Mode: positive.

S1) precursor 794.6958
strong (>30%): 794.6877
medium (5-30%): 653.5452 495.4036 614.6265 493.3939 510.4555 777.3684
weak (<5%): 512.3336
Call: Ion formula probably C48H92NO7+. A better scan would help confirm this. Confidence 0.74. RT 433 s.
Peaks: 495.4036 C30H55O5+; 614.6265 C42H80NO+; 794.6877 C48H92NO7+ (precursor)

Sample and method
Mass spectrometer: 6560 Q-TOF LC/MS
Study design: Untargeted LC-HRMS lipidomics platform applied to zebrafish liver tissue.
Run type: pooled QC
Study: Lipidomics of zebrafish liver tissues
MassIVE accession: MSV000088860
